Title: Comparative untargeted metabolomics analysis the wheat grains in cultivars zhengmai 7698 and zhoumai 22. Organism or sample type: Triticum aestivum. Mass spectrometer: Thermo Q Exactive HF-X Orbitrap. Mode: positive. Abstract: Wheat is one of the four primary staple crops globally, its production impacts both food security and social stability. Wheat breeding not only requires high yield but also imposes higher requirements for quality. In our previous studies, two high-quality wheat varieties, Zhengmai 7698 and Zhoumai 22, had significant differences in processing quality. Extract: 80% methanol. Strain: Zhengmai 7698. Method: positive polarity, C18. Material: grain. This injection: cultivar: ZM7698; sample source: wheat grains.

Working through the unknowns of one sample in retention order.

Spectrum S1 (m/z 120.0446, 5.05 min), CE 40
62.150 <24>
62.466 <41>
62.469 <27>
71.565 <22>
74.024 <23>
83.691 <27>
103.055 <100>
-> Tentative composition C7H6NO+. May be an in-source fragment. Some main peaks are unassigned, so the spectrum may be mixed. The spectrum may be mixed.

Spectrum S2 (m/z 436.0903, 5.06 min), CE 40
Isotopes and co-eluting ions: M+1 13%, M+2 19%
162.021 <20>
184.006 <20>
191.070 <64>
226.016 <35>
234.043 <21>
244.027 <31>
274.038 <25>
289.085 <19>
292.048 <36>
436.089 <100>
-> Mass differences fit C6H10O5 to 274.038. No confident formula. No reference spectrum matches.

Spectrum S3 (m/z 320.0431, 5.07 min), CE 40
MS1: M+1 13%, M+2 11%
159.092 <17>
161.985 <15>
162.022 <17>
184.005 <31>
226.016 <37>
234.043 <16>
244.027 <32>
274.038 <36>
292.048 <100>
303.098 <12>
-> Mass differences fit CO to 292.048, CH2O2 to 274.038, C3H2O3 to 234.043. Candidate ion formulas, none certain: C13H11N3O5P+ (76% of fragment height). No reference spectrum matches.

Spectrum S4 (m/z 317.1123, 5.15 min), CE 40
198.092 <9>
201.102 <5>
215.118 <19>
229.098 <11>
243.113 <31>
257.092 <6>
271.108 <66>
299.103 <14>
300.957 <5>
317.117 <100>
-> Mass differences fit CH2O2 to 271.108, C2H2O3 to 243.113. Candidate ion formulas, none certain: C16H17N2O5+ (87% of fragment height); C12H23NaO6P+ (71% of fragment height). Top candidate: [M+H]+ of C16H16N2O5. Under C16H17N2O5+: assigned ions: 299.103 C16H15N2O4+, 271.108 C15H15N2O3+, 257.092 C14H13N2O3+, 243.113 C14H15N2O2+, 229.098 C13H13N2O2+, 215.118 C13H15N2O+, 201.102 C12H13N2O+, 198.092 C13H12NO+. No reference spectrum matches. The spectrum may be mixed.

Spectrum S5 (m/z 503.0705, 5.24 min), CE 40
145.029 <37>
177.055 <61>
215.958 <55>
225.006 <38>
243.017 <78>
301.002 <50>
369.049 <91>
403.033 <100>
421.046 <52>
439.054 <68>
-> No confident formula. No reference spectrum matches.

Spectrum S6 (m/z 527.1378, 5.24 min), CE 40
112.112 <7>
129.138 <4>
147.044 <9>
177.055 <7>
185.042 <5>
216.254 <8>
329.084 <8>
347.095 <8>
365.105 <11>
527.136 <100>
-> Fragments with one fitting formula: 112.112 C7H14N+. No confident formula. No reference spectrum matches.

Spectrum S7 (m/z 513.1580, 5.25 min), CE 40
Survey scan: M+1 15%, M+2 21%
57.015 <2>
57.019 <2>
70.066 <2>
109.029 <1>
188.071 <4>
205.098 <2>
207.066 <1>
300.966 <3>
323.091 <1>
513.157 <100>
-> Fragments with one fitting formula: 109.029 C6H5O2+, 70.066 C4H8N+. No confident formula. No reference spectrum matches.

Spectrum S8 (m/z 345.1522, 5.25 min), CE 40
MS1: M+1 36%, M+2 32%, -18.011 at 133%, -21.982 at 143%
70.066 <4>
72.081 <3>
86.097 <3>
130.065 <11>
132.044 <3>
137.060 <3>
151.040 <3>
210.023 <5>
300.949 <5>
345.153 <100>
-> Ion C15H22N4NaO4+, likely [M+Na]+ of C15H22N4O4; structure open. Another ion of the same compound would help confirm this. Estimated probability 0.76.
Peak assignments: 70.066 C4H8N+; 72.081 C4H10N+; 86.097 C5H12N+; 130.065 C9H8N+; 132.044 C8H6NO+; 137.060 C8H9O2+; 151.040 C8H7O3+; 345.153 C15H22N4NaO4+ (precursor)

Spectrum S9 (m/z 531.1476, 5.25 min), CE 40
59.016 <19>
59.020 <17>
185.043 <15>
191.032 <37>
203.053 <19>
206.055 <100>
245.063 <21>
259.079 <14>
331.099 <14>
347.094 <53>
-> Tentative composition C24H28NaO12+. Estimated probability 0.69. The spectrum may be mixed.
Peak assignments: 185.043 C6H10NaO5+; 191.032 C8H8NaO4+; 203.053 C6H12NaO6+; 206.055 C9H11NaO4+•; 245.063 C8H14NaO7+; 259.079 C9H16NaO7+; 331.099 C12H20NaO9+; 347.094 C12H20NaO10+

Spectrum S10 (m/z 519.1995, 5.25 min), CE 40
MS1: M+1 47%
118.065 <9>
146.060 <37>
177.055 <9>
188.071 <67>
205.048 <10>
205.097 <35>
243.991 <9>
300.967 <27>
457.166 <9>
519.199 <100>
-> Fragments with one fitting formula: 118.065 C8H8N+. No confident formula. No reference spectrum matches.

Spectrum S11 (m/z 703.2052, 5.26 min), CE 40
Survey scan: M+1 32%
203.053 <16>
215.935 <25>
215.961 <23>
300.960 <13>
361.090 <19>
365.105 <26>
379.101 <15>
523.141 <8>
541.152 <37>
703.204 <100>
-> Tentatively COc1cc(C=CC(=O)OCC2OC(OC3(CO)OC(CO)C(O)C3O)C(O)C(O)C2OC2OC(CO)C(O)C(O)C2O)ccc1O or a related isomer (C28H40O19, [M+Na]+). Class: Organooxygen compounds. Estimated probability 0.51.
Peak assignments: 203.053 C6H12NaO6+; 361.090 C16H18NaO8+; 365.105 C12H22NaO11+; 379.101 C16H20NaO9+; 541.152 C22H30NaO14+; 703.204 C28H40NaO19+ (precursor)

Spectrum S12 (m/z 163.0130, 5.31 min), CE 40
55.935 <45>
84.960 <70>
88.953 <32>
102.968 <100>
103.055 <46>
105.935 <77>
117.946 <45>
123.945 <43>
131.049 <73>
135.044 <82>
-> No confident formula. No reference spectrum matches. The spectrum may be mixed.

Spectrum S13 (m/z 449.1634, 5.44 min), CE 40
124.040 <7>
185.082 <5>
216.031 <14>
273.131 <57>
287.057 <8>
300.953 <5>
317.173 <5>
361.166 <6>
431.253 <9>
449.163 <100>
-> Mass differences fit C6H8O6 to 273.131. Fragments with one fitting formula: 124.040 C6H6NO2+. No confident formula. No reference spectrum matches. The spectrum may be mixed.

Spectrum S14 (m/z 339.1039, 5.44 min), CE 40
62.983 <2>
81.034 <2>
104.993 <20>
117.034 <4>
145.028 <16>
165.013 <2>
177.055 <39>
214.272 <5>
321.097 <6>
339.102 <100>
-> Fragments with one fitting formula: 81.034 C5H5O+. No confident formula. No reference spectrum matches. The spectrum may be mixed.

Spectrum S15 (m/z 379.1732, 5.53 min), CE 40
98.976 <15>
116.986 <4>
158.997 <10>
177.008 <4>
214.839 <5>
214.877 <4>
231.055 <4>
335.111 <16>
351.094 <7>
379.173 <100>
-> Tentative composition C18H28NaO7+. The call may need more than this one scan. The spectrum may be mixed.
